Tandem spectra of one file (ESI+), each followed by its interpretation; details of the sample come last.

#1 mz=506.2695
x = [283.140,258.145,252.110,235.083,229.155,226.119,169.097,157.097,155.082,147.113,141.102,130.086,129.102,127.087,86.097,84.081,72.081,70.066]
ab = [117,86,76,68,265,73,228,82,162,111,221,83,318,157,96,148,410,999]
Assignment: Low-mass fragments fit 147.113 C6H15N2O2+, 86.097 C5H12N+, 84.081 C5H10N+, 72.081 C4H10N+, 70.066 C4H8N+. Possible markers: 70.066 (proline immonium). RT 7.8 min.

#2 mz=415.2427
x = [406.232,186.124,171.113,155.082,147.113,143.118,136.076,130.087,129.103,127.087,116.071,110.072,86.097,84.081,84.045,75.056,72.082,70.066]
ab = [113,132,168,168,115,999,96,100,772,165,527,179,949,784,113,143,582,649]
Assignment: Low-mass fragments fit 147.113 C6H15N2O2+, 116.071 C5H10NO2+, 110.072 C5H8N3+, 86.097 C5H12N+, 84.081 C5H10N+, 84.045 C4H6NO+, 75.056 C2H7N2O+, 72.082 C4H10N+, 70.066 C4H8N+. Possible markers: 110.072 (histidine immonium), 86.097 (leucine or isoleucine immonium), 84.081 (lysine or pipecolate immonium). Formula candidates: C19H32N6NaO3+ 0.25. RT 7.8 min.

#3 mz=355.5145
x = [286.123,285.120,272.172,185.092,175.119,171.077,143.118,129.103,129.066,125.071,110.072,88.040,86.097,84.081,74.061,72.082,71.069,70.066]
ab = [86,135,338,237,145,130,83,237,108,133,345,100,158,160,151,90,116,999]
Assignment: Low-mass fragments fit 129.066 C5H9N2O2+, 110.072 C5H8N3+, 88.040 C3H6NO2+, 86.097 C5H12N+, 84.081 C5H10N+, 74.061 C3H8NO+, 72.082 C4H10N+, 70.066 C4H8N+. Possible markers: 110.072 (histidine immonium), 86.097 (leucine or isoleucine immonium), 84.081 (lysine or pipecolate immonium). RT 7.8 min.

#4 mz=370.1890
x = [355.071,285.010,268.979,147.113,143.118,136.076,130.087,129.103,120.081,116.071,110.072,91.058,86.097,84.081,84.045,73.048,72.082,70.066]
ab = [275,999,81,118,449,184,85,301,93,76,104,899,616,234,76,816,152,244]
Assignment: Low-mass fragments fit 147.113 C6H15N2O2+, 120.081 C8H10N+, 116.071 C5H10NO2+, 110.072 C5H8N3+, 86.097 C5H12N+, 84.081 C5H10N+, 84.045 C4H6NO+, 72.082 C4H10N+, 70.066 C4H8N+. Possible markers: 86.097 (leucine or isoleucine immonium), 84.081 (lysine or pipecolate immonium), 70.066 (proline immonium). RT 7.8 min.

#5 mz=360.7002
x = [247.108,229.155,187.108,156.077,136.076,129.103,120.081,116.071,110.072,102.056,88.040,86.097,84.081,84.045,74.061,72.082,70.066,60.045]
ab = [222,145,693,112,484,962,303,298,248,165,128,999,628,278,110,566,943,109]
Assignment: Low-mass fragments fit 156.077 C6H10N3O2+, 120.081 C8H10N+, 116.071 C5H10NO2+, 110.072 C5H8N3+, 102.056 C4H8NO2+, 88.040 C3H6NO2+, 86.097 C5H12N+, 84.081 C5H10N+, 84.045 C4H6NO+, 74.061 C3H8NO+, 72.082 C4H10N+, 70.066 C4H8N+, 60.045 C2H6NO+. Possible markers: 120.081 (phenylalanine immonium), 110.072 (histidine immonium), 86.097 (leucine or isoleucine immonium). RT 7.8 min.

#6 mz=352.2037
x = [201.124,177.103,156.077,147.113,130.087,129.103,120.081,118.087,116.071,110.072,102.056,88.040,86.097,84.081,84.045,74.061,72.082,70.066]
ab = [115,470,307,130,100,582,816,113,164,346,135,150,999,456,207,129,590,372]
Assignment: Low-mass fragments fit 156.077 C6H10N3O2+, 147.113 C6H15N2O2+, 120.081 C8H10N+, 118.087 C5H12NO2+, 116.071 C5H10NO2+, 110.072 C5H8N3+, 102.056 C4H8NO2+, 88.040 C3H6NO2+, 86.097 C5H12N+, 84.081 C5H10N+, 84.045 C4H6NO+, 74.061 C3H8NO+, 72.082 C4H10N+, 70.066 C4H8N+. Possible markers: 120.081 (phenylalanine immonium), 110.072 (histidine immonium), 86.097 (leucine or isoleucine immonium). Formula candidates: C21H26N3O2+ 0.09. RT 7.8 min.

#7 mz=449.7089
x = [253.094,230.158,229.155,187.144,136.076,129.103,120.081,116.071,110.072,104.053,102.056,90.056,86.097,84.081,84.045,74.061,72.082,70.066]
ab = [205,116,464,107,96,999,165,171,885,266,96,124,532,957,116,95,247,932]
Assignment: Low-mass fragments fit 120.081 C8H10N+, 116.071 C5H10NO2+, 110.072 C5H8N3+, 102.056 C4H8NO2+, 90.056 C3H8NO2+, 86.097 C5H12N+, 84.081 C5H10N+, 84.045 C4H6NO+, 74.061 C3H8NO+, 72.082 C4H10N+, 70.066 C4H8N+. Possible markers: 120.081 (phenylalanine immonium), 110.072 (histidine immonium), 86.097 (leucine or isoleucine immonium). RT 7.9 min.

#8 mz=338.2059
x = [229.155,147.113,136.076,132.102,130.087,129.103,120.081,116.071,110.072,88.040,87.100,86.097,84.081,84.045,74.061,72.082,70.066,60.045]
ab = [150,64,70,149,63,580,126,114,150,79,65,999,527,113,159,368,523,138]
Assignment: Low-mass fragments fit 147.113 C6H15N2O2+, 120.081 C8H10N+, 116.071 C5H10NO2+, 110.072 C5H8N3+, 88.040 C3H6NO2+, 86.097 C5H12N+, 84.081 C5H10N+, 84.045 C4H6NO+, 74.061 C3H8NO+, 72.082 C4H10N+, 70.066 C4H8N+, 60.045 C2H6NO+. Possible markers: 110.072 (histidine immonium), 86.097 (leucine or isoleucine immonium), 84.081 (lysine or pipecolate immonium). RT 7.9 min.

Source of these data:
Source: Mus musculus
MS platform: Q-Exactive
Study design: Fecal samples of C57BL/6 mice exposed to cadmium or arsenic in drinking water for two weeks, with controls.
This injection: method: nanoLC Q-Exactive positive DDA; medium: drinking water; material: feces; time: 2 weeks exposure; strain: C57BL/6
Dataset: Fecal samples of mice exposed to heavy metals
